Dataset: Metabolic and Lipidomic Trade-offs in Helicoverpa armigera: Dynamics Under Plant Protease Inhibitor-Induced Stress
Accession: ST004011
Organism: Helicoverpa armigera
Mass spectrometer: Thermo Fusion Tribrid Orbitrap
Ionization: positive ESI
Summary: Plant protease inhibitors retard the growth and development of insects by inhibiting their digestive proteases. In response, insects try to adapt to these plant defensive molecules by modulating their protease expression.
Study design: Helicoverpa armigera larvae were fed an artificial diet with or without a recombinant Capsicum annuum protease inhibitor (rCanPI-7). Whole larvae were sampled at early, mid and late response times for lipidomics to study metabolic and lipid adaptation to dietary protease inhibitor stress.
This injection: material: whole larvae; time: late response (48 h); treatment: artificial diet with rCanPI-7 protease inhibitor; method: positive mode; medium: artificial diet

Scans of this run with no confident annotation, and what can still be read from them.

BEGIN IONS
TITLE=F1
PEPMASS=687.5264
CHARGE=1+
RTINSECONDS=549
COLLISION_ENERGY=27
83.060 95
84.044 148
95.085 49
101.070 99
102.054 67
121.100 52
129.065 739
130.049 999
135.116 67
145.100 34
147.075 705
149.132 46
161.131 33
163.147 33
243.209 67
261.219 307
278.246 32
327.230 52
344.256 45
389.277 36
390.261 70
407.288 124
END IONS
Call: Fragments: 407.288 C23H39N2O4+, 261.219 C18H29O+, 147.075 C5H11N2O3+, 130.049 C5H8NO3+, 129.065 C5H9N2O2+, 84.044 C4H6NO+. [M+H]+ of C41H70N2O6; a weak lead is CCCCCC=CCC=CCCCCCCCC(=O)OC(C)CCCC=CCC=CCCCCCCCC(=O)NC(CCC(N)=O)C(=O)O or something close to it. Estimated probability 0.52.
Chance of each structure for C41H70N2O6 [M+H]+: 0.29 CCCCCC=CCC=CCCCCCCCC(=O)OC(C)CCCC=CCC=CCCCCCCCC(=O)NC(CCC(N)=O)C(=O)O; 0.04 CCCCCC=CCC=CCCCCCCCC(=O)OC(C=CCC=CCCCCC)CCCCCCC(=O)NC(CCC(N)=O)C(=O)O (in silico); 0.67 none of these

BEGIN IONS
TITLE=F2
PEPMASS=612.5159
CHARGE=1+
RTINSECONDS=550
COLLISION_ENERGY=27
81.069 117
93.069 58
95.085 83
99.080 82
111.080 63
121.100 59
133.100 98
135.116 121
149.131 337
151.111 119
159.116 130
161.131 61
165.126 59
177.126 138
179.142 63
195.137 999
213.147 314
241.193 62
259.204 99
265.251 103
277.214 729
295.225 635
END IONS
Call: Main product ions: 295.225 C18H31O3+, 277.214 C18H29O2+, 213.147 C12H21O3+, 195.137 C12H19O2+, 177.126 C12H17O+, 149.131 C11H17+. C36H70NO6+; most likely C36H66O6 as [M+NH4]+. No structure assigned. Estimated probability 0.75.

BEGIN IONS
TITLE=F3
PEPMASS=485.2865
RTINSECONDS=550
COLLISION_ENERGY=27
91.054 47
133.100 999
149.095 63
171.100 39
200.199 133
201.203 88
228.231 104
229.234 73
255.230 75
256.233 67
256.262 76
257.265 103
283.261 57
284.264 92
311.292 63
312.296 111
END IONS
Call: [M+H]+ of C29H40O6, probably CCCc1ccc(C2OC(C(O)CO)C3OC(c4ccc(CCC)cc4)OC(CCC)C3O2)cc1. Estimated probability 0.79. The spectrum may be mixed.
Chance of each structure for C29H40O6 [M+H]+: 0.79 CCCc1ccc(C2OC(C(O)CO)C3OC(c4ccc(CCC)cc4)OC(CCC)C3O2)cc1; 0.21 none of these

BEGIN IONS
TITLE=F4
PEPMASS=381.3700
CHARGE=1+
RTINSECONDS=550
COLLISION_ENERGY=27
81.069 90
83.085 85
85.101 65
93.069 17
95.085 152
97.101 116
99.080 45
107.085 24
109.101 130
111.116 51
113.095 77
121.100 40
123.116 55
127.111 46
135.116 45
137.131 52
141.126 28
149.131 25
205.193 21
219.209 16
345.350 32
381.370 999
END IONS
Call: Fragment formulas: 109.101 C8H13+, 97.101 C7H13+, 95.085 C7H11+, 81.069 C6H9+. C25H49O2+; most likely C25H48O2 as [M+H]+. No structure assigned. Estimated probability 0.86.

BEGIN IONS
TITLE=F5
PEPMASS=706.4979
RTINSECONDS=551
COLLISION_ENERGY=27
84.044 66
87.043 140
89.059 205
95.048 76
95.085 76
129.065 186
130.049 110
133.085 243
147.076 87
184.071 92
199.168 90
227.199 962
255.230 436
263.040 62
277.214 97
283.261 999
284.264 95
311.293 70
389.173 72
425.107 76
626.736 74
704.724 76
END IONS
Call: Ion formula probably C39H73KNO7+. Another ion of the same compound would help confirm this. Estimated probability 0.51.

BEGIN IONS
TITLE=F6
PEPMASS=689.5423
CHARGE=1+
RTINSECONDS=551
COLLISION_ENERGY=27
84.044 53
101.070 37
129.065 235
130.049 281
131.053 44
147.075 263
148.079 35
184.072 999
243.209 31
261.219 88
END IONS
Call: Low-mass fragments fit 147.075 C5H11N2O3+, 130.049 C5H8NO3+, 129.065 C5H9N2O2+. The spectrum may be mixed.

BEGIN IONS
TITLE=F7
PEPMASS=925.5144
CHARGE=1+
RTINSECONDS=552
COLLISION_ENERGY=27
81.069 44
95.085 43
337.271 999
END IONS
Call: [M+H]+ of C45H82O15P2; probably DLCL 36:4, CCCCCC=CC=CCCCCCCCCC(=O)OCC(O)COP(=O)(O)OCC(O)COP(=O)(O)OCC(O)COC(=O)CCCCCCCCC=CC=CCCCCC or a near isomer. Likely class: Glycerophospholipids. Estimated probability 0.74.
Chance of each structure for C45H82O15P2 [M+H]+: 0.40 DLCL 36:4, CCCCCC=CC=CCCCCCCCCC(=O)OCC(O)COP(=O)(O)OCC(O)COP(=O)(O)OCC(O)COC(=O)CCCCCCCCC=CC=CCCCCC; 0.60 none of these

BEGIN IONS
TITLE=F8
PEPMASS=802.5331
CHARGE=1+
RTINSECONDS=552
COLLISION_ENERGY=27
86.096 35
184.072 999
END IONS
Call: The ion is C46H77NO8P+. This scan alone may not settle the call. Estimated probability 0.93.
